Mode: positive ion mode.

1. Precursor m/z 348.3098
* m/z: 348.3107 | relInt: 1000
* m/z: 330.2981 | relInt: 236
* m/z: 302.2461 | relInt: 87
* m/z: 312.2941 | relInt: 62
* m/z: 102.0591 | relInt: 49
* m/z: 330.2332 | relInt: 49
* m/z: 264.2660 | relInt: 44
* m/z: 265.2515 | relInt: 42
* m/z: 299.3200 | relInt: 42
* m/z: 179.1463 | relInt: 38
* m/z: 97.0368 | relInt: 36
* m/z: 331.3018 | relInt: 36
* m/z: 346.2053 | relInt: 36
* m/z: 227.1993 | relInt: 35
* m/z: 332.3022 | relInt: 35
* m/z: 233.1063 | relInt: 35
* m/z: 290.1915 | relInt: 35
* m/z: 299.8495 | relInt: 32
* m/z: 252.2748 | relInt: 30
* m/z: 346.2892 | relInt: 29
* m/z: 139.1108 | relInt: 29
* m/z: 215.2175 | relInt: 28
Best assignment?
Best ion formula, uncertain: C19H42NO4+. Retention time: 311 s.

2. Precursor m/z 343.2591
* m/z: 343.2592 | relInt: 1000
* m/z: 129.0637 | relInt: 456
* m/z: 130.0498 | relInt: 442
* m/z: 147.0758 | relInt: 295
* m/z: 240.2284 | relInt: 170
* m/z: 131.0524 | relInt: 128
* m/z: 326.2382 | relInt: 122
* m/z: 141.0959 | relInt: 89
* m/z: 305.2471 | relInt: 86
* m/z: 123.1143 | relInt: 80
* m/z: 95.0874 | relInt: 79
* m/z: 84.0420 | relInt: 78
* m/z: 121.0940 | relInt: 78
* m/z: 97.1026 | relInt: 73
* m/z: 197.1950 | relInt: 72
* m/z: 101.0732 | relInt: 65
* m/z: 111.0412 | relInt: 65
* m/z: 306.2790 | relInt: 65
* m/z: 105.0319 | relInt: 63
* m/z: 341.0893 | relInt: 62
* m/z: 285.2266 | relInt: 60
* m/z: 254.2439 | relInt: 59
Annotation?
Likely formula C18H34N2O4 ([M+H]+, ion C18H35N2O4+). Retention time: 312 s.

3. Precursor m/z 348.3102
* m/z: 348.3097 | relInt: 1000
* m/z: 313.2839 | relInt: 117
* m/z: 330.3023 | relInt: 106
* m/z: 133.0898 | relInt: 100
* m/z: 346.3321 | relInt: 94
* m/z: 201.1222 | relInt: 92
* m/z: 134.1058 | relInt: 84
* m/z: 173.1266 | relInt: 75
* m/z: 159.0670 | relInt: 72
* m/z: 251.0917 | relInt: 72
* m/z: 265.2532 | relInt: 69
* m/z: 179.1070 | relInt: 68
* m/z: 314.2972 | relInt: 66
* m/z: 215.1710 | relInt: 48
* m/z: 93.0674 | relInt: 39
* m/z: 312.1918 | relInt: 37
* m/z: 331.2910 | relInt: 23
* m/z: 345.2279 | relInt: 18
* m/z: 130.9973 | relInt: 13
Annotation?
Best ion formula, uncertain: C19H42NO4+. A better scan would help confirm this. Retention time: 314 s.

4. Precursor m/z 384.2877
* m/z: 367.2606 | relInt: 1000 | annotation: C20H35N2O4+ (NH3 lost)
* m/z: 368.2662 | relInt: 322
* m/z: 159.0752 | relInt: 273 | annotation: C6H11N2O3+
* m/z: 110.0467 | relInt: 213
* m/z: 366.2719 | relInt: 203 | annotation: C20H36N3O3+ (H2O lost)
* m/z: 113.0704 | relInt: 172 | annotation: C5H9N2O+
* m/z: 114.0745 | relInt: 167
* m/z: 97.0650 | relInt: 162 | annotation: C6H9O+
* m/z: 109.1002 | relInt: 144 | annotation: C8H13+
* m/z: 135.1144 | relInt: 144
* m/z: 382.2070 | relInt: 139
* m/z: 291.2180 | relInt: 137
* m/z: 119.0829 | relInt: 134
* m/z: 297.2805 | relInt: 132 | annotation: C19H37O2+ (CHN3O2 lost)
* m/z: 225.1689 | relInt: 124
* m/z: 384.2910 | relInt: 122
* m/z: 267.2333 | relInt: 106 | annotation: C17H31O2+
* m/z: 305.1830 | relInt: 96
* m/z: 382.3011 | relInt: 94
* m/z: 158.0883 | relInt: 91
* m/z: 200.0457 | relInt: 86
* m/z: 233.1703 | relInt: 61
What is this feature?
Probably FA 14:1 amide of citrulline, C20H37N3O4, as [M+H]+. A better scan would help confirm this. Retention time: 315 s.

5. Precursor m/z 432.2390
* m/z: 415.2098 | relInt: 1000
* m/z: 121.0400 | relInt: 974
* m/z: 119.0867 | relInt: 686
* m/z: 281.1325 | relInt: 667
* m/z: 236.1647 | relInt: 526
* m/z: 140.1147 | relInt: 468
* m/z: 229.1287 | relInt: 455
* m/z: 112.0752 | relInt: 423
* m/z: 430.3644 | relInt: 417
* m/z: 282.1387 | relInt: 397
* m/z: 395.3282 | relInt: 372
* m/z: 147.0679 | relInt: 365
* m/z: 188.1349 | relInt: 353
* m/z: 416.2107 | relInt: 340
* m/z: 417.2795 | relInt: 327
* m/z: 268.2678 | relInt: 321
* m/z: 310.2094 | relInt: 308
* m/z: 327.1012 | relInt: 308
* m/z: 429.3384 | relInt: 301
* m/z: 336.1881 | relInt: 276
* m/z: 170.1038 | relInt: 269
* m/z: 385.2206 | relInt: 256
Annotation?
Ion formula C24H34NO6+; adduct and structure open. A better scan would help confirm this. Much of the strong signal is not assigned to this ion. Retention time: 315 s.

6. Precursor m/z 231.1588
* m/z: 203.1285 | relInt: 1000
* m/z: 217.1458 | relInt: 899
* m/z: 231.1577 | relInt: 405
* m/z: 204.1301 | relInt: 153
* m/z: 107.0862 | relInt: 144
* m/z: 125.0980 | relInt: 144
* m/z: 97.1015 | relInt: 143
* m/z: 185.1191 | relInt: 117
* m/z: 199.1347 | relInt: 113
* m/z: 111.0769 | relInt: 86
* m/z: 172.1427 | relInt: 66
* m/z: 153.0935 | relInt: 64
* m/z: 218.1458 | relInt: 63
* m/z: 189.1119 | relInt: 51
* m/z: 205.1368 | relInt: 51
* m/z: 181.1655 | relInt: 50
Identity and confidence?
Best ion formula, uncertain: C12H23O4+. A better scan would help confirm this. Retention time: 318 s.

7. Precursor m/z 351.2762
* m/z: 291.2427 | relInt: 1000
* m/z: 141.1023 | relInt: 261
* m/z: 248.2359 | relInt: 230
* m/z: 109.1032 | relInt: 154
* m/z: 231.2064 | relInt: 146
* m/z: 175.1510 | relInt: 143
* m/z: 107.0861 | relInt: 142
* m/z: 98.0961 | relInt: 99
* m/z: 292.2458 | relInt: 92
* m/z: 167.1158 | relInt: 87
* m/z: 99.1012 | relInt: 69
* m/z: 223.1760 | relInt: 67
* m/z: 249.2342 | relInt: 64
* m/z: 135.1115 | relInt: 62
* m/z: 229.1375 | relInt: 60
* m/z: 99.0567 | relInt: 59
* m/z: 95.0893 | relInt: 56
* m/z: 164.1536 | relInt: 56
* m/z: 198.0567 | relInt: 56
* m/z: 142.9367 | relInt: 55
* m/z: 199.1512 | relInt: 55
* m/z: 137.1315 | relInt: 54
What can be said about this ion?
Fragments with one fitting formula: 135.1115 C5H15N2O2+, 107.0861 C8H11+, 98.0961 C6H12N+. No formula scored well. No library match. Retention time: 321 s.

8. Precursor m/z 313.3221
* m/z: 313.3224 | relInt: 1000 | annotation: C19H41N2O+ (precursor)
* m/z: 268.2651 | relInt: 694 | annotation: C17H34NO+ (C2H7N lost)
* m/z: 269.2664 | relInt: 128
* m/z: 165.1316 | relInt: 65
* m/z: 293.2080 | relInt: 55
* m/z: 95.0862 | relInt: 49 | annotation: C7H11+
* m/z: 311.1242 | relInt: 48
* m/z: 211.2026 | relInt: 45
* m/z: 278.2205 | relInt: 41
* m/z: 245.9405 | relInt: 36
* m/z: 112.0768 | relInt: 36 | annotation: C6H10NO+
* m/z: 155.1032 | relInt: 35
* m/z: 296.1335 | relInt: 32
* m/z: 173.1178 | relInt: 31
* m/z: 239.2332 | relInt: 31
* m/z: 94.0733 | relInt: 31
* m/z: 149.0598 | relInt: 30
* m/z: 296.3022 | relInt: 30
* m/z: 191.1462 | relInt: 30
* m/z: 251.2000 | relInt: 28
* m/z: 189.1054 | relInt: 27
* m/z: 195.1439 | relInt: 27
What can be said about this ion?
Likely formula C19H40N2O ([M+H]+, ion C19H41N2O+). A better scan would help confirm this. Retention time: 321 s.
Ranked candidates for C19H40N2O [M+H]+: N-[3-(dimethylamino)propyl]tetradecanamide, CCCCCCCCCCCCCC(=O)NCCCN(C)C, p=10% | other, p=90%

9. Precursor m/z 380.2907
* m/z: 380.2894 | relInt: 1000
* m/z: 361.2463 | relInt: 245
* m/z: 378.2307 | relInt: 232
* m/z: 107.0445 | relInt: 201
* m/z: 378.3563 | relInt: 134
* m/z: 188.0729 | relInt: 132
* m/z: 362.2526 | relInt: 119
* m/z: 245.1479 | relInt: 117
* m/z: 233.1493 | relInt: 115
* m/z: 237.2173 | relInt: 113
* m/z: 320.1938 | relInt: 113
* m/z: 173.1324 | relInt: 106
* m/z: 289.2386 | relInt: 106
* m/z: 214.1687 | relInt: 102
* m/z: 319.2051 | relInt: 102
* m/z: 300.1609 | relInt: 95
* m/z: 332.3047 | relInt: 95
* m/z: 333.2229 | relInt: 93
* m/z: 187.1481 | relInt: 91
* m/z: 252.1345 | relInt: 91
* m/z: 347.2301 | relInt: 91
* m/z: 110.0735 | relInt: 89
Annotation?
Best ion formula, uncertain: C21H38N3O3+. A better scan would help confirm this. Retention time: 321 s.

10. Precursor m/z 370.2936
* m/z: 370.2964 | relInt: 1000 | annotation: C21H40NO4+ (precursor)
* m/z: 268.2622 | relInt: 318 | annotation: C17H34NO+
* m/z: 112.0746 | relInt: 81 | annotation: C6H10NO+
* m/z: 175.1112 | relInt: 80 | annotation: C12H15O+
* m/z: 311.2237 | relInt: 77 | annotation: C18H31O4+ (C3H9N lost)
* m/z: 125.0938 | relInt: 57
* m/z: 280.2676 | relInt: 46
* m/z: 350.2144 | relInt: 42
* m/z: 368.4222 | relInt: 33
* m/z: 333.2698 | relInt: 29
* m/z: 191.1796 | relInt: 27 | annotation: C14H23+
* m/z: 79.0564 | relInt: 25
* m/z: 116.0693 | relInt: 24 | annotation: C5H10NO2+
* m/z: 327.1160 | relInt: 24
* m/z: 108.0867 | relInt: 23
* m/z: 312.2246 | relInt: 22
* m/z: 295.2299 | relInt: 21
* m/z: 354.2814 | relInt: 21
* m/z: 312.1303 | relInt: 20
* m/z: 161.1023 | relInt: 20
* m/z: 177.0711 | relInt: 19
* m/z: 214.0878 | relInt: 18
What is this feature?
Best ion formula, uncertain: C21H40NO4+. A better scan would help confirm this. Retention time: 322 s.

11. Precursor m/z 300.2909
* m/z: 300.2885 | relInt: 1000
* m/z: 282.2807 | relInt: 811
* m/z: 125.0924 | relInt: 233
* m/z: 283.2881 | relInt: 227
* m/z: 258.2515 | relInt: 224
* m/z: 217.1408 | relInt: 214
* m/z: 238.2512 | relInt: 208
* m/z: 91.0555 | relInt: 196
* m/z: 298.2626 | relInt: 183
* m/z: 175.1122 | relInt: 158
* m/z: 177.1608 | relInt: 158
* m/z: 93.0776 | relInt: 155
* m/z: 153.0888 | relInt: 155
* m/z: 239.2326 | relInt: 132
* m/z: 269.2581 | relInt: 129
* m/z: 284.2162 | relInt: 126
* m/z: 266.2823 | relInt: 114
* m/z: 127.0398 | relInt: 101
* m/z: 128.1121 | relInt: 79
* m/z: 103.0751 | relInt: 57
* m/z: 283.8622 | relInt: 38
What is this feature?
Best ion formula, uncertain: C18H38NO2+. Retention time: 323 s.

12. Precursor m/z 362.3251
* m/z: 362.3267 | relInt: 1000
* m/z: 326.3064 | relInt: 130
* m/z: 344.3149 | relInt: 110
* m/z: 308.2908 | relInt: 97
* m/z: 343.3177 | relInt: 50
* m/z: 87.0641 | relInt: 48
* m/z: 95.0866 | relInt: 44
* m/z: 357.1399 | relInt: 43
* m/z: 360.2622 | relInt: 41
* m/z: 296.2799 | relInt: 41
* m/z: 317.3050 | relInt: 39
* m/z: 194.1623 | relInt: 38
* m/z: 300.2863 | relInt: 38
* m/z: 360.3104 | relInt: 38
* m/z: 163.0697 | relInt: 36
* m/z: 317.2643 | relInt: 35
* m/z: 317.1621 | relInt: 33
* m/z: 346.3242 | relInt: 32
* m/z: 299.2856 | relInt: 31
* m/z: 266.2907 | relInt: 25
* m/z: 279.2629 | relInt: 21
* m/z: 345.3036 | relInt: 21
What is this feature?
Best ion formula, uncertain: C20H44NO4+. Retention time: 323 s.

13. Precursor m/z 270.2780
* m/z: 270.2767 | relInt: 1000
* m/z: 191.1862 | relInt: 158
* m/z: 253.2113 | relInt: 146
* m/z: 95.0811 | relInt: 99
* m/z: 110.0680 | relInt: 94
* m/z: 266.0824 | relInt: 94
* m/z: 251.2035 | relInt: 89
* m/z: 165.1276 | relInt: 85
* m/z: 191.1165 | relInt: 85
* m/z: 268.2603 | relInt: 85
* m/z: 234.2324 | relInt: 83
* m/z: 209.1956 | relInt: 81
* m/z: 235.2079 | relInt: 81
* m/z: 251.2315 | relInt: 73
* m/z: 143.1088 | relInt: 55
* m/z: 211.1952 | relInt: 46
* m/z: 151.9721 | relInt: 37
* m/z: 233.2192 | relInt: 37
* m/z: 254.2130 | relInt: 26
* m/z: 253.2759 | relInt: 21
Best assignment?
Best ion formula, uncertain: C17H36NO+. A better scan would help confirm this. Retention time: 325 s.

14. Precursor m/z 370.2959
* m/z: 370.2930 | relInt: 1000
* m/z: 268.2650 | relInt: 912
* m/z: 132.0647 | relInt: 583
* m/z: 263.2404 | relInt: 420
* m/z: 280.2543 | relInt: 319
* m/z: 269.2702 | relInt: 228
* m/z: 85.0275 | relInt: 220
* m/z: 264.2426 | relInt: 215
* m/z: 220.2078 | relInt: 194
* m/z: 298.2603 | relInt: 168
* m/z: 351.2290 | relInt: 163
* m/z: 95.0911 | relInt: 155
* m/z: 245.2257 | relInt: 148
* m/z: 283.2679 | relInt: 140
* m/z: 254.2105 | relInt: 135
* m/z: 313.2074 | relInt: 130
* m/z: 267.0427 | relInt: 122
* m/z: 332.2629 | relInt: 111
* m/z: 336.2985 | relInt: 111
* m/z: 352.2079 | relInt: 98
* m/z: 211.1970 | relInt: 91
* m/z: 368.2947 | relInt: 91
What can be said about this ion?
Ion formula C21H40NO4+; adduct and structure open. A better scan would help confirm this. Retention time: 325 s.

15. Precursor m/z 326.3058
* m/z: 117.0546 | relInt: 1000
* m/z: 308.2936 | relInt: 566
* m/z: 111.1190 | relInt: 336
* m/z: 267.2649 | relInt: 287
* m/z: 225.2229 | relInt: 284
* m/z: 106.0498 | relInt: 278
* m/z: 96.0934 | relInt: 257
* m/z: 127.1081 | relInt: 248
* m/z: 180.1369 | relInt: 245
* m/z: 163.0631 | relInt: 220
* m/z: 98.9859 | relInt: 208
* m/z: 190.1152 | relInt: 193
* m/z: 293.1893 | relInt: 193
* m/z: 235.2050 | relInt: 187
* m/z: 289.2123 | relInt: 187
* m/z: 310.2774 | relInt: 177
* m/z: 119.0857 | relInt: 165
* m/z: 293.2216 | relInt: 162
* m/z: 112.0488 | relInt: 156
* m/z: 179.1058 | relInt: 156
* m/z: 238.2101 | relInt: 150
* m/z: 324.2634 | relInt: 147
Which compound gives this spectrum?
Best ion formula, uncertain: C20H40NO2+. Much of the strong signal is not assigned to this ion. Retention time: 328 s.

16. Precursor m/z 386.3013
* m/z: 369.2765 | relInt: 1000 | annotation: C20H37N2O4+ (NH3 lost)
* m/z: 159.0763 | relInt: 644 | annotation: C6H11N2O3+
* m/z: 370.2765 | relInt: 316
* m/z: 160.0784 | relInt: 79
* m/z: 254.2461 | relInt: 76 | annotation: C16H32NO+
* m/z: 125.0956 | relInt: 74 | annotation: C8H13O+
* m/z: 97.1009 | relInt: 71 | annotation: C7H13+
* m/z: 187.0863 | relInt: 67 | annotation: C11H11N2O+
* m/z: 176.1012 | relInt: 64 | annotation: C6H14N3O3+
* m/z: 350.3007 | relInt: 63
* m/z: 351.2616 | relInt: 63 | annotation: C20H35N2O3+ (H2O + NH3 lost)
* m/z: 250.1154 | relInt: 61
* m/z: 359.1749 | relInt: 59
* m/z: 137.1333 | relInt: 58 | annotation: C10H17+
* m/z: 168.1398 | relInt: 58
* m/z: 111.1200 | relInt: 56
* m/z: 219.1383 | relInt: 56
* m/z: 283.2893 | relInt: 56
* m/z: 373.8381 | relInt: 55
* m/z: 123.1202 | relInt: 53
* m/z: 211.2048 | relInt: 53 | annotation: C14H27O+
* m/z: 338.3075 | relInt: 53
Annotation?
Likely formula C20H39N3O4 ([M+H]+, ion C20H40N3O4+). Likely class: Carboxylic acids and derivatives. Retention time: 329 s.

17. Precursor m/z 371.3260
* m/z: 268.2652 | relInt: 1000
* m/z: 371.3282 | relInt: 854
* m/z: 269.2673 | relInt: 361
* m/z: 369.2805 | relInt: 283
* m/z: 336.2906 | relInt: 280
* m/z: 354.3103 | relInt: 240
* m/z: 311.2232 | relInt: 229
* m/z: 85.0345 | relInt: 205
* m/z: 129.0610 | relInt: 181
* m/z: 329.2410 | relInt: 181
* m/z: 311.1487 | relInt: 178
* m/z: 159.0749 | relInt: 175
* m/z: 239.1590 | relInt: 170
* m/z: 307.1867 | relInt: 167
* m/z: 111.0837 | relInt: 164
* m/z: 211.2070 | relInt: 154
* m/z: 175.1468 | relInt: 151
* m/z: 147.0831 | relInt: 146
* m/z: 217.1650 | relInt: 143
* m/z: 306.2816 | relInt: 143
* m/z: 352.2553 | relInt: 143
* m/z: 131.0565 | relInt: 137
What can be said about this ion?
Best ion formula, uncertain: C21H43N2O3+. A better scan would help confirm this. Retention time: 330 s.

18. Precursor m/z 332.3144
* m/z: 332.3154 | relInt: 1000 | annotation: C19H42NO3+ (precursor)
* m/z: 296.2925 | relInt: 231 | annotation: C19H38NO+ (2 H2O lost)
* m/z: 314.3036 | relInt: 95 | annotation: C19H40NO2+ (H2O lost)
* m/z: 278.2800 | relInt: 57
* m/z: 330.2999 | relInt: 55
* m/z: 297.2980 | relInt: 54
* m/z: 109.1017 | relInt: 54 | annotation: C8H13+
* m/z: 106.0536 | relInt: 53
* m/z: 330.2648 | relInt: 41
* m/z: 268.2632 | relInt: 35 | annotation: C17H34NO+ (C2H8O2 lost)
* m/z: 278.3060 | relInt: 30
* m/z: 284.2979 | relInt: 29
* m/z: 270.2866 | relInt: 27
* m/z: 330.2111 | relInt: 24
* m/z: 171.1729 | relInt: 22 | annotation: C11H23O+
* m/z: 293.2155 | relInt: 21
* m/z: 223.1972 | relInt: 20
* m/z: 187.1453 | relInt: 18
* m/z: 99.0791 | relInt: 16 | annotation: C6H11O+
* m/z: 267.2866 | relInt: 16
* m/z: 97.0968 | relInt: 15
* m/z: 137.1301 | relInt: 15
Best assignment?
Best ion formula, uncertain: C19H42NO3+. Retention time: 331 s.

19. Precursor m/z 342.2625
* m/z: 106.0493 | relInt: 1000 | annotation: C3H8NO3+
* m/z: 342.2633 | relInt: 867 | annotation: C19H36NO4+ (precursor)
* m/z: 107.0493 | relInt: 119 | annotation: C7H7O+
* m/z: 147.1117 | relInt: 117
* m/z: 181.1594 | relInt: 110 | annotation: C12H21O+
* m/z: 340.2555 | relInt: 108
* m/z: 88.0402 | relInt: 104 | annotation: C3H6NO2+
* m/z: 247.1846 | relInt: 101
* m/z: 240.2311 | relInt: 93 | annotation: C15H30NO+
* m/z: 96.0869 | relInt: 91
* m/z: 89.0448 | relInt: 86
* m/z: 151.1048 | relInt: 85
* m/z: 277.2246 | relInt: 83
* m/z: 164.1557 | relInt: 82
* m/z: 141.1256 | relInt: 79
* m/z: 323.2228 | relInt: 79
* m/z: 340.3424 | relInt: 79
* m/z: 168.1485 | relInt: 76
* m/z: 219.2100 | relInt: 76 | annotation: C16H27+
* m/z: 257.1706 | relInt: 74
* m/z: 275.1891 | relInt: 73
* m/z: 324.2568 | relInt: 73
What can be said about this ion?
Best ion formula, uncertain: C19H36NO4+. Retention time: 331 s.

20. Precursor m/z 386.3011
* m/z: 369.2743 | relInt: 1000 | annotation: C20H37N2O4+ (NH3 lost)
* m/z: 159.0755 | relInt: 418 | annotation: C6H11N2O3+
* m/z: 370.2776 | relInt: 262
* m/z: 211.2087 | relInt: 95
* m/z: 282.2758 | relInt: 90
* m/z: 386.3026 | relInt: 79 | annotation: C20H40N3O4+ (precursor)
* m/z: 113.0716 | relInt: 53 | annotation: C5H9N2O+
* m/z: 384.3167 | relInt: 50
* m/z: 325.2866 | relInt: 34
* m/z: 371.2745 | relInt: 34
* m/z: 177.1070 | relInt: 26
* m/z: 160.0780 | relInt: 25
* m/z: 107.0545 | relInt: 24
* m/z: 86.0610 | relInt: 22
Best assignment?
[M+H]+ of C20H39N3O4; a weak lead is Citrulline-C14:0, CCCCCCCCCCCCCC(=O)NC(CCCNC(N)=O)C(=O)O or something close to it. This structure is predicted, not taken from a compound database. Likely class: Carboxylic acids and derivatives. Retention time: 332 s.
Ranked candidates for C20H39N3O4 [M+H]+: Citrulline-C14:0, CCCCCCCCCCCCCC(=O)NC(CCCNC(N)=O)C(=O)O (in silico), p=53% | other, p=47%

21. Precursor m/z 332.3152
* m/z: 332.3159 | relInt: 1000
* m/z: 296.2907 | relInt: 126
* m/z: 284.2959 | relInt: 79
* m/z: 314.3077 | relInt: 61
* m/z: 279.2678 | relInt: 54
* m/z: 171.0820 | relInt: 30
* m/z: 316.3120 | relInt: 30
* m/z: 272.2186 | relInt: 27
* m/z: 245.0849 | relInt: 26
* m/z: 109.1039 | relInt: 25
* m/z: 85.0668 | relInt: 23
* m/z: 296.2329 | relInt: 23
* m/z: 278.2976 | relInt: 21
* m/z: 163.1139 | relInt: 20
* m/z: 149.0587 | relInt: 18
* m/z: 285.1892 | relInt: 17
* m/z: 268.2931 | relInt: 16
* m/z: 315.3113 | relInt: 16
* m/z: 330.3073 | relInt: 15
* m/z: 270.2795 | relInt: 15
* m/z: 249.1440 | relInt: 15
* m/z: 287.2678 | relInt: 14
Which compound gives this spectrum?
Best ion formula, uncertain: C19H42NO3+. Retention time: 333 s.

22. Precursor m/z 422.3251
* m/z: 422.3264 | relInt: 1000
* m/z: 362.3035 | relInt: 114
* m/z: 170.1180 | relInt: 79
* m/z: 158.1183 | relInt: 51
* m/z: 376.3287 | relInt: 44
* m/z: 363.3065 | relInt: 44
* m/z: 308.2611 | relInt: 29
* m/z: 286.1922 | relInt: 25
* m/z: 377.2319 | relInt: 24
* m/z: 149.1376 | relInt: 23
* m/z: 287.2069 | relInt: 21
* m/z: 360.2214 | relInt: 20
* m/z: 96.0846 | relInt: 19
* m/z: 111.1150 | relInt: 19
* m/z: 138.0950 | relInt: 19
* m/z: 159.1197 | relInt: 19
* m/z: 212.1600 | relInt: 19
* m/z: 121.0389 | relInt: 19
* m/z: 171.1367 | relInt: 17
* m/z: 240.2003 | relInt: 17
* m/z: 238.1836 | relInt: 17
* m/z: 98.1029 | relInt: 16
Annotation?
Best ion formula, uncertain: C25H44NO4+. Retention time: 333 s.

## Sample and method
Species: Homo sapiens
Acquired on: maXis
Preparation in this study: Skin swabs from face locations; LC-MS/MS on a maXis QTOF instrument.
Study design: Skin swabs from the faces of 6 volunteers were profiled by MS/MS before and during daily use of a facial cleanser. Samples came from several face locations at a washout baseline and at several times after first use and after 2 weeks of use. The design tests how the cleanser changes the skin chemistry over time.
Sample: material: facial skin swab; time: day 14, 0 hours after use; treatment: Colgate facial cleanser
Project: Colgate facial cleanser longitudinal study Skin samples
